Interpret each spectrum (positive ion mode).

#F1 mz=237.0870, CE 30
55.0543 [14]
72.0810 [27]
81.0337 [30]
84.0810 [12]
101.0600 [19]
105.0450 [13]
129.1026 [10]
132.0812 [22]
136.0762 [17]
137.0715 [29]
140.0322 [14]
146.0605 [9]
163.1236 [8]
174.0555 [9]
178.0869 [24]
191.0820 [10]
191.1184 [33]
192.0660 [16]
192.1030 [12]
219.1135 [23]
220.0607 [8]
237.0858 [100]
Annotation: Ion formula probably C11H13N2O4+. This scan alone may not settle the call. Estimated probability 0.66.
Peaks: 237.0858 = C11H13N2O4+ (precursor) | 192.0660 = C10H10NO3+ (loss of CH3NO) | 191.0820 = C10H11N2O2+ (loss of CH2O2) | 178.0869 = C10H12NO2+ (loss of CHNO2) | 174.0555 = C10H8NO2+ (loss of CH5NO2) | 146.0605 = C9H8NO+ (loss of C2H5NO3) | 137.0715 = C7H9N2O+ | 136.0762 = C8H10NO+ | 132.0812 = C9H10N+ | 105.0450 = C6H5N2+ | 101.0600 = C5H9O2+ | 84.0810 = C5H10N+ | 81.0337 = C5H5O+ | 55.0543 = C4H7+

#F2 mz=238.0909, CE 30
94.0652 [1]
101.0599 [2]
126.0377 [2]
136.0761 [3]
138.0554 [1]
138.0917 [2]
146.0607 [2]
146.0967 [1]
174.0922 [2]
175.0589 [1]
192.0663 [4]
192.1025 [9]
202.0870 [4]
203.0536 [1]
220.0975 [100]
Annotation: Reads as calcium adduct ion (CaC6H20N3O2S+). Estimated probability 0.61.

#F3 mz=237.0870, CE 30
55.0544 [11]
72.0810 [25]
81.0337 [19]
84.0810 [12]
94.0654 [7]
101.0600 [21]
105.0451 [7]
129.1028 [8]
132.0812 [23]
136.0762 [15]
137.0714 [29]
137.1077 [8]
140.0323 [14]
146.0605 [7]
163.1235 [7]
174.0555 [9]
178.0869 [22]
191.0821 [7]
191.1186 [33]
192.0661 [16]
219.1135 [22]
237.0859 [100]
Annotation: Ion formula probably C11H13N2O4+. This scan alone may not settle the call. Estimated probability 0.69.
Peaks: 237.0859 = C11H13N2O4+ (precursor) | 192.0661 = C10H10NO3+ (loss of CH3NO) | 191.0821 = C10H11N2O2+ (loss of CH2O2) | 178.0869 = C10H12NO2+ (loss of CHNO2) | 174.0555 = C10H8NO2+ (loss of CH5NO2) | 146.0605 = C9H8NO+ (loss of C2H5NO3) | 137.1077 = C8H13N2+ (loss of C3O4) | 137.0714 = C7H9N2O+ | 136.0762 = C8H10NO+ | 132.0812 = C9H10N+ | 105.0451 = C6H5N2+ | 101.0600 = C5H9O2+ | 94.0654 = C6H8N+ | 84.0810 = C5H10N+ | 81.0337 = C5H5O+ | 55.0544 = C4H7+

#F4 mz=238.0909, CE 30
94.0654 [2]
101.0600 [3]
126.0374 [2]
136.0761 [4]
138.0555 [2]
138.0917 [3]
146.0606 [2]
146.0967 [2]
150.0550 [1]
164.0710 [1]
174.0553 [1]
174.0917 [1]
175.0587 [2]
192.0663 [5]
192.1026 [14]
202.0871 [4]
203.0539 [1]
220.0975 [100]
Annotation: Ion formula probably C11H13N2O4+. What was isolated is the M+1 isotope of that ion.

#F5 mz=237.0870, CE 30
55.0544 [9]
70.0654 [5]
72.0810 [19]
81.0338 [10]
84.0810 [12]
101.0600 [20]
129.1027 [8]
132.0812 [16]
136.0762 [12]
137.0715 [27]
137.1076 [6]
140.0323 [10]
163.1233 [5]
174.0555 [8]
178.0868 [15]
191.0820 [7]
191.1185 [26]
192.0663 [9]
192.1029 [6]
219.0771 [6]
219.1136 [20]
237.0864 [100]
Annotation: Ion formula probably C11H13N2O4+. This scan alone may not settle the call. Estimated probability 0.71.
Peaks: 237.0864 = C11H13N2O4+ (precursor) | 219.0771 = C11H11N2O3+ (loss of H2O) | 192.0663 = C10H10NO3+ (loss of CH3NO) | 191.0820 = C10H11N2O2+ (loss of CH2O2) | 178.0868 = C10H12NO2+ (loss of CHNO2) | 174.0555 = C10H8NO2+ (loss of CH5NO2) | 137.1076 = C8H13N2+ (loss of C3O4) | 137.0715 = C7H9N2O+ | 136.0762 = C8H10NO+ | 132.0812 = C9H10N+ | 101.0600 = C5H9O2+ | 84.0810 = C5H10N+ | 81.0338 = C5H5O+ | 70.0654 = C4H8N+ | 55.0544 = C4H7+

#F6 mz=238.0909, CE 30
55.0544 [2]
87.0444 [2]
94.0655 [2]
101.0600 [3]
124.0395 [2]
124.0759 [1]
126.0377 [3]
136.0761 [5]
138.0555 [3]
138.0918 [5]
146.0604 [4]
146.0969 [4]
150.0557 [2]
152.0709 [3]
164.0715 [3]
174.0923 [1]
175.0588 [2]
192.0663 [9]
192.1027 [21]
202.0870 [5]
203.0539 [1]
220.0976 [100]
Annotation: Ion formula probably C11H13N2O4+. What was isolated is the M+1 isotope of that ion.

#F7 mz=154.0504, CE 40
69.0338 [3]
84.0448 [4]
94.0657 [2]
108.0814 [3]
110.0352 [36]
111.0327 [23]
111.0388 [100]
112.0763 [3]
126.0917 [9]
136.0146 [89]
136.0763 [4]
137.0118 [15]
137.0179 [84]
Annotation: Fragments with one fitting formula: 110.0352 C4H4N3O+. No confident formula. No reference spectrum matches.

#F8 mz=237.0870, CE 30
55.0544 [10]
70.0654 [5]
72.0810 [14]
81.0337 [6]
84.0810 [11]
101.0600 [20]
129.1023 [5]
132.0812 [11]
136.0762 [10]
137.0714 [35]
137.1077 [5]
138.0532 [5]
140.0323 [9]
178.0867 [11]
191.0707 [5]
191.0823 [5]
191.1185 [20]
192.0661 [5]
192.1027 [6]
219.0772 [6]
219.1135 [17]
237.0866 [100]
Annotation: Ion formula probably C11H13N2O4+. This scan alone may not settle the call. Estimated probability 0.72.
Peaks: 237.0866 = C11H13N2O4+ (precursor) | 219.0772 = C11H11N2O3+ (loss of H2O) | 192.0661 = C10H10NO3+ (loss of CH3NO) | 191.0823 = C10H11N2O2+ (loss of CH2O2) | 178.0867 = C10H12NO2+ (loss of CHNO2) | 137.1077 = C8H13N2+ (loss of C3O4) | 137.0714 = C7H9N2O+ | 136.0762 = C8H10NO+ | 132.0812 = C9H10N+ | 101.0600 = C5H9O2+ | 84.0810 = C5H10N+ | 81.0337 = C5H5O+ | 70.0654 = C4H8N+ | 55.0544 = C4H7+

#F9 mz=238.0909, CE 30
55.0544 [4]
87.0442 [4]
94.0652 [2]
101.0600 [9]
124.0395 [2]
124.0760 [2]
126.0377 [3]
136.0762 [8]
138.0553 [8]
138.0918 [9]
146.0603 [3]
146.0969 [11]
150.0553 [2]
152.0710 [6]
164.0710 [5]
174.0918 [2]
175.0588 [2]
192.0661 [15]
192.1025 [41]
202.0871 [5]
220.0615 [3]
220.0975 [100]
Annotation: Ion formula probably C11H13N2O4+. What was isolated is the M+1 isotope of that ion.

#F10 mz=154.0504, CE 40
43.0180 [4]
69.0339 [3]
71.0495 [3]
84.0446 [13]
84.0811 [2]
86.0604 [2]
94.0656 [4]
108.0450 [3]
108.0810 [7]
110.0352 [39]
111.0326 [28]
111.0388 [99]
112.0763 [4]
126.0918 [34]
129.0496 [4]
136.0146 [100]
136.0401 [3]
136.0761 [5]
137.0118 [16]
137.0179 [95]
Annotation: Fragments with one fitting formula: 110.0352 C4H4N3O+, 84.0446 C4H6NO+. No confident formula. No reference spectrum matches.

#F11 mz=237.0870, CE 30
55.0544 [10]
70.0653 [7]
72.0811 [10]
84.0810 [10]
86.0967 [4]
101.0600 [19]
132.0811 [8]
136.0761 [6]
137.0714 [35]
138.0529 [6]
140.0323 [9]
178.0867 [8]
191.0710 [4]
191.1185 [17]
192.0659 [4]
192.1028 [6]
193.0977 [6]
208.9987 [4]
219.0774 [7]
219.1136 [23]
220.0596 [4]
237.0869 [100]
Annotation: Ion formula probably C11H13N2O4+. This scan alone may not settle the call. Estimated probability 0.72.
Peaks: 237.0869 = C11H13N2O4+ (precursor) | 219.0774 = C11H11N2O3+ (loss of H2O) | 193.0977 = C10H13N2O2+ (loss of CO2) | 192.0659 = C10H10NO3+ (loss of CH3NO) | 178.0867 = C10H12NO2+ (loss of CHNO2) | 137.0714 = C7H9N2O+ | 136.0761 = C8H10NO+ | 132.0811 = C9H10N+ | 101.0600 = C5H9O2+ | 84.0810 = C5H10N+ | 70.0653 = C4H8N+ | 55.0544 = C4H7+

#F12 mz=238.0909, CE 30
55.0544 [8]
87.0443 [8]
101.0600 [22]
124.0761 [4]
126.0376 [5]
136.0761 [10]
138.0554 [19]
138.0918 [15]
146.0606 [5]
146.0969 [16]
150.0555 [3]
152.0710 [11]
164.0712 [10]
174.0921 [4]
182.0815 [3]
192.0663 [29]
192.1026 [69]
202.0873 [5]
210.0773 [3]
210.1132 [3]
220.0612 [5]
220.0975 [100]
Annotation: Ion formula probably C11H13N2O4+. What was isolated is the M+1 isotope of that ion.

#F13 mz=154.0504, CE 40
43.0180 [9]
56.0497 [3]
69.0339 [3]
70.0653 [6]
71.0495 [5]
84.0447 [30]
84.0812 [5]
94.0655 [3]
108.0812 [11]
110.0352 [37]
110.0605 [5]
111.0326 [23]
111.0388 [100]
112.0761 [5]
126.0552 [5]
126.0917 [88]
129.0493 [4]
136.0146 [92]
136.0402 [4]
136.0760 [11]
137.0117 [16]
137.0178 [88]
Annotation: Fragments with one fitting formula: 110.0605 C6H8NO+, 110.0352 C4H4N3O+, 84.0447 C4H6NO+, 43.0180 C2H3O+. No confident formula. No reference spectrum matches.

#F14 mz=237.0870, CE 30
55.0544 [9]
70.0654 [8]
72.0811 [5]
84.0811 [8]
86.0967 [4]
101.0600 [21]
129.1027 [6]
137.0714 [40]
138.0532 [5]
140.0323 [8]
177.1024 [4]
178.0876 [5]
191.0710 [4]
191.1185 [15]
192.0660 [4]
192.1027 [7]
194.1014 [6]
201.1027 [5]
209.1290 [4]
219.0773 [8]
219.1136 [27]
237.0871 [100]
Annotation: Ion formula probably C11H13N2O4+. This scan alone may not settle the call. Estimated probability 0.72.
Peaks: 237.0871 = C11H13N2O4+ (precursor) | 219.0773 = C11H11N2O3+ (loss of H2O) | 192.0660 = C10H10NO3+ (loss of CH3NO) | 178.0876 = C10H12NO2+ (loss of CHNO2) | 137.0714 = C7H9N2O+ | 101.0600 = C5H9O2+ | 84.0811 = C5H10N+ | 70.0654 = C4H8N+ | 55.0544 = C4H7+

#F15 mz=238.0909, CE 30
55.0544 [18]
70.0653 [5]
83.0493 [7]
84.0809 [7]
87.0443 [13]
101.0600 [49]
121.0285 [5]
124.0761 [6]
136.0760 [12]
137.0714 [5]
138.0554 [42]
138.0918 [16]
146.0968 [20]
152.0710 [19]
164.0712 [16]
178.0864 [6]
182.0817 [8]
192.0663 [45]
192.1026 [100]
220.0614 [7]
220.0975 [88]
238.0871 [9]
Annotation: Ion formula probably C11H13N2O4+. What was isolated is the M+1 isotope of that ion. Estimated probability 0.69.

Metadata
Instrument: Thermo Orbitrap Exploris 480
Preparation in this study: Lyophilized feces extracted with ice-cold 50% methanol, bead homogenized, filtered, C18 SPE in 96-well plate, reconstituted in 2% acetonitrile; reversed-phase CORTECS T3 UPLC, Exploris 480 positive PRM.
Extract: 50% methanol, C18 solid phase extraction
Clinical group: healthy control
Material: feces
Sample: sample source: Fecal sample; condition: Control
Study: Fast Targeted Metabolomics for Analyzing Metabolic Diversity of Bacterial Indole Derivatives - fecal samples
